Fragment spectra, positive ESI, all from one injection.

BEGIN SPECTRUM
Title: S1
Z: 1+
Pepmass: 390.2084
105.068 [100] <C8H9+>
106.043 [1]
106.072 [36]
107.075 [2]
112.041 [7]
119.032 [3]
120.052 [6]
155.067 [4]
173.079 [2]
276.112 [2]
END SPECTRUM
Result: Ion formula probably C18H32NO8+. The call may need more than this one scan. Eluted at 321 s. Collision energy 29.

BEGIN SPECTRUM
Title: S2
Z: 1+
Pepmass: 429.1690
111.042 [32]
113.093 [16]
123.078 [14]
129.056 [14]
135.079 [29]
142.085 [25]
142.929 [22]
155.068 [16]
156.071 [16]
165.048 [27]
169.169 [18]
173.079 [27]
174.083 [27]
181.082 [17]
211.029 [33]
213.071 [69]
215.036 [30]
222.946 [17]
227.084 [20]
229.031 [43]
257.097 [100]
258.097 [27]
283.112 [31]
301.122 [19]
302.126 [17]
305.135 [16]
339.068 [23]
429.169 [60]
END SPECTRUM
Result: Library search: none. Ranked ion formulas (unconfirmed): C16H25N6O8+, score 0.09. Neutral losses: C6H10O4 to 283.112. Small ions: 169.169 C10H21N2+, 142.085 C7H12NO2+, 135.079 C9H11O+. Eluted at 306 s. Collision energy 32.

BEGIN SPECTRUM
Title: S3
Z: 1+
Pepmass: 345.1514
101.059 [21] <C5H9O2+>
109.064 [3]
111.042 [60] <C6H7O2+>
111.080 [2]
112.047 [2]
113.058 [8] <C6H9O2+>
127.074 [7] <C7H11O2+>
128.077 [1]
133.083 [1]
134.085 [1]
137.058 [3]
155.069 [100] <C8H11O3+>
155.120 [1]
156.071 [6]
173.079 [91] <C8H13O4+>
174.079 [1]
177.087 [3]
217.105 [7] <C10H17O5+>
218.110 [2]
345.150 [5] <C16H25O8+ (precursor)>
END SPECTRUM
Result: Ion formula probably C16H25O8+. Eluted at 321 s. Collision energy 25.

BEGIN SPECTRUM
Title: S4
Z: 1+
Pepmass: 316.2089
102.090 [100] <C5H12NO+>
103.091 [3]
104.106 [2]
115.037 [8] <C5H7O3+>
118.072 [1]
122.071 [1]
123.115 [33] <C9H15+>
126.055 [1]
128.105 [6] <C7H14NO+>
133.047 [2]
145.095 [1]
163.106 [2]
175.013 [2]
187.092 [1]
198.851 [1]
198.927 [2]
199.931 [1]
200.125 [1]
206.116 [2]
213.121 [2]
215.114 [2]
224.112 [1]
227.115 [1]
238.958 [1]
239.956 [1]
258.074 [1]
271.167 [4]
316.210 [11] <C16H30NO5+ (precursor)>
END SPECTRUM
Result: Likely formula C16H29NO5 ([M+H]+, ion C16H30NO5+). Likely class: Fatty Acyls. Eluted at 306 s. Collision energy 23.
Candidates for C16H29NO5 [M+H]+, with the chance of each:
  COC(=O)CCC(=O)OCCN1C(C)(C)CC(O)CC1(C)C: 8%
  CC1(C)CC(OC(=O)CCCC(=O)O)CC(C)(C)N1CCO (in silico): 3%
  COC(=O)CCC(=O)OC1CC(C)(C)N(CCO)C(C)(C)C1 (in silico): 3%
  not listed: 86%

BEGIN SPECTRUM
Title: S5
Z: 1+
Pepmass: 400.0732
107.071 [10]
111.054 [4] <C5H7N2O+>
117.053 [5] <C5H9O3+>
122.058 [67] <C7H8NO+>
123.063 [15]
136.037 [5]
138.053 [29] <C7H8NO2+>
149.041 [4] <C6H10FOS+>
152.069 [100] <C8H10NO2+>
155.067 [21] <C6H9N3O2+•>
168.063 [21]
170.082 [6]
183.060 [18] <C10H9F2O+>
183.183 [9]
185.049 [16]
186.053 [4]
187.093 [46]
209.074 [6]
213.071 [7]
217.104 [20]
233.063 [4]
239.086 [8] <C13H13F2O2+>
252.121 [4]
295.085 [5] <C14H13F2N2O3+>
303.078 [15]
321.088 [4]
336.110 [7] <C16H16F2N3O3+>
337.123 [6]
END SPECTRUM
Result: Tentatively COc1ccnc(CS(=O)(=O)c2nc3ccc(OC(F)F)cc3[nH]2)c1OC (C16H15F2N3O5S, [M+H]+). Likely class: Benzimidazoles. Eluted at 309 s. Collision energy 30.
Candidates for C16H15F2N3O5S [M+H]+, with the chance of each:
  COc1ccnc(CS(=O)(=O)c2nc3ccc(OC(F)F)cc3[nH]2)c1OC: 53%
  not listed: 47%

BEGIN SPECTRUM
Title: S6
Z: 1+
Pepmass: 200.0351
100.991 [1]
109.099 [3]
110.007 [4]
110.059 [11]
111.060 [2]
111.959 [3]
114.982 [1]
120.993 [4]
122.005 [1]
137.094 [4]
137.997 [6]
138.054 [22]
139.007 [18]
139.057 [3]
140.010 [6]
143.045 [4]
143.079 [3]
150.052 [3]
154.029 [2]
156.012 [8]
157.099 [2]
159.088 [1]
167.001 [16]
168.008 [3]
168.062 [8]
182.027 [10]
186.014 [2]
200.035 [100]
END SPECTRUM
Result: Ion formula probably C8H10NO3S+. The call may need more than this one scan. Eluted at 322 s. Collision energy 14.

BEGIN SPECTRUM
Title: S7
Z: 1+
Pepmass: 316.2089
102.090 [49] <C5H12NO+>
109.063 [2]
115.038 [13] <C5H7O3+>
123.078 [3]
123.116 [7] <C9H15+>
126.055 [5]
127.054 [1]
127.071 [3]
128.104 [3]
143.942 [3]
144.065 [4]
156.136 [2]
159.063 [35] <C7H11O4+>
174.088 [3]
176.089 [23] <C7H14NO4+>
177.086 [1]
202.108 [1]
216.120 [100] <C10H18NO4+>
217.124 [4]
223.108 [3]
226.171 [1]
260.141 [3]
300.107 [3]
316.207 [18] <C16H30NO5+ (precursor)>
END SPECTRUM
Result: Tentatively COC(=O)CCC(=O)OCCN1C(C)(C)CC(O)CC1(C)C (C16H29NO5, [M+H]+). Eluted at 319 s. Collision energy 23.
Candidates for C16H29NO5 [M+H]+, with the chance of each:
  COC(=O)CCC(=O)OCCN1C(C)(C)CC(O)CC1(C)C: 63%
  C=C(CC(=O)OC)OOCCN1C(C)(C)CC(O)CC1(C)C: 6%
  COC(=O)CCC(=O)OCCN1C(C)(C)CCC(O)C1(C)C: 3%
  not listed: 28%

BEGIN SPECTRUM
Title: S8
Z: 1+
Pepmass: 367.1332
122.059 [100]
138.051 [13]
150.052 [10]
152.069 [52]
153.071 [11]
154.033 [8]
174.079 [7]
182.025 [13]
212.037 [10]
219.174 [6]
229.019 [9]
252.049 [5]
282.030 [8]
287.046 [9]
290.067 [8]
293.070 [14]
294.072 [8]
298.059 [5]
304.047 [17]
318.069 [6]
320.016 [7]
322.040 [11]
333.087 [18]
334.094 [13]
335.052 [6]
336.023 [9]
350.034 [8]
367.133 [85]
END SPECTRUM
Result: Ion formula C16H24NaO8+; adduct and structure open. This ion alone may not settle the call. Eluted at 312 s. Collision energy 27.

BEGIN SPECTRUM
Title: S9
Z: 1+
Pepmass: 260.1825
101.072 [6]
106.015 [5]
144.100 [33] <C7H14NO2+>
160.099 [3]
162.120 [2]
166.063 [1]
183.099 [1]
201.109 [39] <C10H17O4+>
202.116 [2]
203.097 [2]
260.182 [100] <C13H26NO4+ (precursor)>
END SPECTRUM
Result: Ion formula probably C13H26NO4+. Eluted at 315 s. Collision energy 18.

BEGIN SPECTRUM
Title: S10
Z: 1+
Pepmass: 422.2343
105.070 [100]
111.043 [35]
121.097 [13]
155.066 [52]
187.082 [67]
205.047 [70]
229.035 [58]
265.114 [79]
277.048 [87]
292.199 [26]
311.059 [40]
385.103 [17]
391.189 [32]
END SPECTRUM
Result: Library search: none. No formula scored well. Neutral losses: CH5N to 391.189. Small ions: 111.043 C6H7O2+. Eluted at 319 s. Collision energy 31.

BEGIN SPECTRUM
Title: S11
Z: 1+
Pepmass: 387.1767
103.052 [1]
105.068 [100] <C8H9+>
106.072 [8]
119.047 [2]
121.064 [1]
138.053 [5]
140.058 [2]
152.069 [1]
202.034 [1]
END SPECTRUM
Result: Likely formula C22H26O6 ([M+H]+, ion C22H27O6+). Eluted at 319 s. Collision energy 29.
Candidates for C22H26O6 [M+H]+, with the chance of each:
  Cc1ccc(C2OC3COC(c4ccc(C)cc4)OC3C(C(O)CO)O2)cc1: 55%
  Cc1ccc(C2OCC(C(O)C(O)C3COC(c4ccc(C)cc4)O3)O2)cc1: 4%
  not listed: 41%

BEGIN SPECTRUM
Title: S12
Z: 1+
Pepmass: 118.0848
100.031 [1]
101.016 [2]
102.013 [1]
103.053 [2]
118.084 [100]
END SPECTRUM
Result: Ion formula probably C5H12NO2+. Possibly formed in the source. Eluted at 307 s. Collision energy 7.

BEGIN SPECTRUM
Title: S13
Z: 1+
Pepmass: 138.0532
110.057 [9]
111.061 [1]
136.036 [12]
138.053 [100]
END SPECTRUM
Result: Ion formula C7H8NO2+; adduct and structure open. This scan alone may not settle the call. Eluted at 313 s. Collision energy 9.

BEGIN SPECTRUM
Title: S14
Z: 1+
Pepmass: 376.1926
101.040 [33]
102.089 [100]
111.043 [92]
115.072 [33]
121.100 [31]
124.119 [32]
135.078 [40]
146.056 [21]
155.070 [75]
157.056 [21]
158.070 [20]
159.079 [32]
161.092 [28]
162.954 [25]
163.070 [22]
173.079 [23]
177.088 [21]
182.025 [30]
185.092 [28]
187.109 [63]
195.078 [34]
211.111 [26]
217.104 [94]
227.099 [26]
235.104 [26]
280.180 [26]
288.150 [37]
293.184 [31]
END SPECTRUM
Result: Ion formula C17H30NO8+; adduct and structure open. This ion alone may not settle the call. Eluted at 309 s. Collision energy 28.

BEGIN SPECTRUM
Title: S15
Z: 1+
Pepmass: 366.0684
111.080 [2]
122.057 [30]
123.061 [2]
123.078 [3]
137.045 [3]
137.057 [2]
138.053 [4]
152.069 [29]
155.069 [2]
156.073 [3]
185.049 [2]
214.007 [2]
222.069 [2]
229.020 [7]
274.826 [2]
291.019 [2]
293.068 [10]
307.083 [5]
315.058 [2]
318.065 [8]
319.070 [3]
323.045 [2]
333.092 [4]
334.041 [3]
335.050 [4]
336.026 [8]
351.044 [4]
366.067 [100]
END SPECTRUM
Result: Ion formula C16H14F2N3O3S+; adduct and structure open. Eluted at 319 s. Collision energy 27.

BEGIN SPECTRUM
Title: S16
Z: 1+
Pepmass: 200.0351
109.048 [2]
110.004 [10] <C5H4NS+>
110.058 [15] <C6H8NO+>
111.013 [3] <C5H5NS+•>
121.050 [3]
124.019 [4]
124.038 [3] <C6H6NO2+>
138.055 [18]
139.006 [10]
140.012 [4]
144.081 [2]
148.037 [4] <C8H6NO2+>
154.029 [2]
156.010 [6] <C6H6NO2S+>
158.969 [2]
164.014 [2] <C8H6NOS+>
167.002 [16] <C7H5NO2S+•>
168.063 [6] <C8H10NO3+>
169.016 [3]
170.027 [2]
182.024 [13] <C8H8NO2S+>
183.033 [3] <C8H9NO2S+•>
184.002 [3]
184.034 [1]
185.011 [5]
186.013 [3]
187.011 [2]
200.035 [100] <C8H10NO3S+ (precursor)>
END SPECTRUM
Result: Ion formula C8H10NO3S+; adduct and structure open. Eluted at 313 s. Collision energy 14.

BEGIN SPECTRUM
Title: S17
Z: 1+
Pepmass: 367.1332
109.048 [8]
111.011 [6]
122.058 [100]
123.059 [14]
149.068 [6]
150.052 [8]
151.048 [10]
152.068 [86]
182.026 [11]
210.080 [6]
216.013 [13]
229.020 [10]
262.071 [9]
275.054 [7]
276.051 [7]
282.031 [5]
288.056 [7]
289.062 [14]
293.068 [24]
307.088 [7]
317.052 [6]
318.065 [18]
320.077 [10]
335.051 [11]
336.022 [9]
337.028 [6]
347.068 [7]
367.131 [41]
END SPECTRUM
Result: Ion formula C16H24NaO8+; adduct and structure open. This ion alone may not settle the call. Eluted at 321 s. Collision energy 27.

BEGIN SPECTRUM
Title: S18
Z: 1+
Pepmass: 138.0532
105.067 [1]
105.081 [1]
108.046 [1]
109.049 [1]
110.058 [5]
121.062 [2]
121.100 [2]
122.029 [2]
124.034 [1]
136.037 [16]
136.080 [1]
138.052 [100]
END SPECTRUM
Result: Ion formula C7H8NO2+; adduct and structure open. Possibly formed in the source. Eluted at 322 s. Collision energy 9.

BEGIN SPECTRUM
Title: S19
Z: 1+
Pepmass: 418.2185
102.088 [5]
103.019 [4]
105.068 [100] <C8H9+>
106.073 [17]
111.042 [7] <C6H7O2+>
112.073 [2]
115.037 [5] <C5H7O3+>
119.047 [3]
121.063 [86] <C8H9O+>
122.065 [3]
123.116 [5] <C9H15+>
129.052 [10]
138.052 [2]
143.083 [4]
145.098 [2]
148.117 [2]
154.973 [4]
155.066 [3]
166.999 [4]
175.142 [2]
185.011 [2]
200.974 [2]
214.800 [2]
216.119 [5]
223.109 [1]
226.145 [4]
245.136 [2]
345.184 [3]
END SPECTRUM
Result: Likely formula C23H28O6 ([M+NH4]+, ion C23H32NO6+). Eluted at 324 s. Collision energy 31.
Candidates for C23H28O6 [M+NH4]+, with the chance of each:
  Cc1ccc(C2OC(C(O)CO)C3OC(c4ccc(C)cc4)OC(C)C3O2)cc1 (in silico): 8%
  Cc1ccc(C2COC3COC(c4ccc(C)cc4)OC3C(C(O)CO)O2)cc1: 4%
  Cc1ccc(C2OC3COC(c4ccc(C)c(C)c4)OC3C(C(O)CO)O2)cc1: 4%
  not listed: 84%

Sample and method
Organism: Homo sapiens
Acquired on: Agilent 6550 QTOF
Method: RPLC positive mode
Material: follicular fluid
Sample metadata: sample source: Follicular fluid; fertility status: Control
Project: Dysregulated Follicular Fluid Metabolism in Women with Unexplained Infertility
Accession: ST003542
